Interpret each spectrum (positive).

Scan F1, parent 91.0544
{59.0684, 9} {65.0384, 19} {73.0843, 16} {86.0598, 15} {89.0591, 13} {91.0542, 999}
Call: Tentative composition C7H7+.

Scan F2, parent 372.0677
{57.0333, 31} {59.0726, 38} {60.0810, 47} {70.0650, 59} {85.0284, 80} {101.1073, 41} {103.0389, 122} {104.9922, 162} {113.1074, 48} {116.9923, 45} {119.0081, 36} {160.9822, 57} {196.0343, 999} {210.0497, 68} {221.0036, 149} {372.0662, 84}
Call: Tentative formulas, best first: C15H19NO6PS+ (92% of fragment height). Precursor loses C6H8O6 to 196.0343. Fragments with one fitting formula: 103.0389 C4H7O3+, 85.0284 C4H5O2+, 70.0650 C4H8N+.

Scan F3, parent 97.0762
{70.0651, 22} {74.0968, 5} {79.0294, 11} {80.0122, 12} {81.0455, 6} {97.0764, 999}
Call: Ion C5H9N2+, likely [M+H]+ of C5H8N2; structure open.

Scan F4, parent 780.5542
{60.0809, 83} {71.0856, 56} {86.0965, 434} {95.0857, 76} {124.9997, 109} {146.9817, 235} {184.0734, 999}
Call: A weak lead: PC 36:5, C44H78NO8P, [M+H]+.
Peaks: 60.0809 C3H10N+; 71.0856 C5H11+; 86.0965 C5H12N+; 95.0857 C7H11+; 124.9997 C2H6O4P+; 184.0734 C5H15NO4P+

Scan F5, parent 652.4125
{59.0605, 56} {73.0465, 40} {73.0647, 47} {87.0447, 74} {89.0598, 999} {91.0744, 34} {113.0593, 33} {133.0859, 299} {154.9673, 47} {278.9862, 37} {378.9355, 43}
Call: [M+NH4]+ of C28H58O15, probably HO-PEG14-OH, OCCOCCOCCOCCOCCOCCOCCOCCOCCOCCOCCOCCOCCOCCO. Likely class: Organooxygen compounds.
Peaks: 73.0647 C4H9O+; 87.0447 C4H7O2+; 89.0598 C4H9O2+; 133.0859 C6H13O3+
Ranked candidates for C28H58O15 [M+NH4]+: HO-PEG14-OH, OCCOCCOCCOCCOCCOCCOCCOCCOCCOCCOCCOCCOCCOCCO: 83%; none of these: 17%

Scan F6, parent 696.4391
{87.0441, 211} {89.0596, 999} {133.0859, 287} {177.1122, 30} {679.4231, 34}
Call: [M+NH4]+ of C30H62O16, probably HO-PEG15-OH, OCCOCCOCCOCCOCCOCCOCCOCCOCCOCCOCCOCCOCCOCCOCCO. Likely class: Organooxygen compounds.
Peaks: 87.0441 C4H7O2+; 89.0596 C4H9O2+; 133.0859 C6H13O3+
Ranked candidates for C30H62O16 [M+NH4]+: HO-PEG15-OH, OCCOCCOCCOCCOCCOCCOCCOCCOCCOCCOCCOCCOCCOCCOCCO: 88%; none of these: 12%

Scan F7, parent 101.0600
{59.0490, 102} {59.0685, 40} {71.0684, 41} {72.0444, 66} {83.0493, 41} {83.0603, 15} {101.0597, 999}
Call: Ion C5H9O2+, likely [M+H]+ of C5H8O2; structure open.

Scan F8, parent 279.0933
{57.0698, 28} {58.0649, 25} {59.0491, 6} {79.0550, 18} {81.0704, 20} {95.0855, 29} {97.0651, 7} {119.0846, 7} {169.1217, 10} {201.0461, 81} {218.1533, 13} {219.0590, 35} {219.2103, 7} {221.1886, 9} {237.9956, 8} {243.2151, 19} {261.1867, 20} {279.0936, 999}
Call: [M+H]+ of C18H15OP; a weak lead is Triphenylphosphine oxide, O=P(c1ccccc1)(c1ccccc1)c1ccccc1 or something close to it.

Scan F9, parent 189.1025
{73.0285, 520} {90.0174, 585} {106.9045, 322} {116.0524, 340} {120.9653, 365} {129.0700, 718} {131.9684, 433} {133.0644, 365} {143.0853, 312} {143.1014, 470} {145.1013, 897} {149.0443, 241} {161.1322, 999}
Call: Fragments with one fitting formula: 145.1013 C11H13+, 143.0853 C11H11+, 129.0700 C10H9+.

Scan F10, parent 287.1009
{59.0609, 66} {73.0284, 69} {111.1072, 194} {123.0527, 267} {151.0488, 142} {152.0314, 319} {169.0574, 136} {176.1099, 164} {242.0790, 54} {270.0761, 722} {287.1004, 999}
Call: Tentative composition C13H16N2NaO4+. The call may need more than this one scan.

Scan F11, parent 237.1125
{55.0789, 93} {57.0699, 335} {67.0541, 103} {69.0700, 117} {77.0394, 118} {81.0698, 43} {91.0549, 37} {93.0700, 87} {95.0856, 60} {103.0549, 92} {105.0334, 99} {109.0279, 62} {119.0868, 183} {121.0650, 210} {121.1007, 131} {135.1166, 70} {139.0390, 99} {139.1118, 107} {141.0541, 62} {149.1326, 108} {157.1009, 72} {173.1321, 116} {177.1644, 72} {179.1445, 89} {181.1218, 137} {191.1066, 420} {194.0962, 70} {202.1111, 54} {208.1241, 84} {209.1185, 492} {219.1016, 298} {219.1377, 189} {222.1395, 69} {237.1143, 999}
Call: Precursor loses H2O to 219.1016, CH2O2 to 191.1066. Fragments with one fitting formula: 157.1009 C12H13+, 149.1326 C11H17+, 139.1118 C9H15O+, 139.0390 C7H7O3+, 135.1166 C10H15+, 121.1007 C9H13+, 121.0650 C8H9O+, 103.0549 C8H7+, 95.0856 C7H11+, 93.0700 C7H9+, 91.0549 C7H7+, 81.0698 C6H9+, 69.0700 C5H9+, 67.0541 C5H7+, 57.0699 C4H9+.

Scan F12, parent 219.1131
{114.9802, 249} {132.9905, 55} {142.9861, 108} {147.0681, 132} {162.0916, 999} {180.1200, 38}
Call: [M+H]+ of C12H14N2O2; best candidate, uncertain: Primidone, CCC1(c2ccccc2)C(O)=NCN=C1O.
Peaks: 147.0681 C9H9NO+•; 162.0916 C10H12NO+ (C2H3NO lost)
Ranked candidates for C12H14N2O2 [M+H]+: Primidone, CCC1(c2ccccc2)C(O)=NCN=C1O: 53%; none of these: 47%

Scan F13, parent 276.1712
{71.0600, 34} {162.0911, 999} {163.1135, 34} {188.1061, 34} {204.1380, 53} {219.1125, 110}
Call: [M+H]+ of C15H21N3O2, probably Physostigmine, CNC(=O)Oc1ccc2c(c1)C1(C)CCN(C)C1N2C. Likely class: Indoles and derivatives.
Peaks: 162.0911 C10H12NO+; 204.1380 C13H18NO+ (C2H4N2O lost); 219.1125 C12H15N2O2+ (C3H7N lost)
Ranked candidates for C15H21N3O2 [M+H]+: Physostigmine, CNC(=O)Oc1ccc2c(c1)C1(C)CCN(C)C1N2C: 81%; none of these: 19%

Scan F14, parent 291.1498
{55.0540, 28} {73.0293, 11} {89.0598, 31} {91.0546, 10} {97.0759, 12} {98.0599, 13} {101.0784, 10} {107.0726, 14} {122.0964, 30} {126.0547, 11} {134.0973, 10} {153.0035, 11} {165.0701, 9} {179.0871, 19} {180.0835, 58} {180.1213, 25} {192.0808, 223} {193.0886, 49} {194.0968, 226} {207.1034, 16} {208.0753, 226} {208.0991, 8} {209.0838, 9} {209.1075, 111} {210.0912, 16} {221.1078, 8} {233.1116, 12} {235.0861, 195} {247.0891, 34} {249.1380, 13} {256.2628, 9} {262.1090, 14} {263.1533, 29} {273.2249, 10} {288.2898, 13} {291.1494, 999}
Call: Tentative composition C19H19N2O+.
Peaks: 55.0540 C4H7+; 91.0546 C7H7+; 97.0759 C5H9N2+; 98.0599 C5H8NO+; 122.0964 C8H12N+; 134.0973 C9H12N+; 165.0701 C13H9+; 192.0808 C14H10N+ (C5H9NO lost); 193.0886 C14H11N+•; 194.0968 C14H12N+ (C5H7NO lost); 208.0753 C14H10NO+ (C5H9N lost); 209.1075 C14H13N2+ (C5H6O lost); 210.0912 C14H12NO+ (C5H7N lost); 235.0861 C15H11N2O+ (C4H8 lost); 249.1380 C17H17N2+ (C2H2O lost); 263.1533 C18H19N2+ (CO lost); 291.1494 C19H19N2O+ (precursor)

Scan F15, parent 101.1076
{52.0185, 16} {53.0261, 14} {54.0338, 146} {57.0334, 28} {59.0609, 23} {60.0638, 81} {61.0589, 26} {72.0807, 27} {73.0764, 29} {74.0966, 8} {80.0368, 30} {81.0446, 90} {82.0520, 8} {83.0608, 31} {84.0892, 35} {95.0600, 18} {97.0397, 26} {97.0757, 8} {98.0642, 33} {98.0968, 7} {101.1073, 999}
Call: Ion C5H13N2+, likely [M+H]+ of C5H12N2; structure open.

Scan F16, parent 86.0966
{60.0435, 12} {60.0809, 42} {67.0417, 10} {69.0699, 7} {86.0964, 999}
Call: Ion C5H12N+, likely [M+H]+ of C5H11N; structure open. Likely class: Organonitrogen compounds.
Peaks: 60.0809 C3H10N+ (C2H2 lost); 69.0699 C5H9+ (NH3 lost); 86.0964 C5H12N+ (precursor)
Ranked candidates for C5H11N [M+H]+: 3-methylbutan-2-imine, CC(=N)C(C)C: 28%; 3-methylbut-3-en-2-amine, C=C(C)C(C)N: 19%; Piperidine, C1CCNCC1: 10%; none of these: 43%
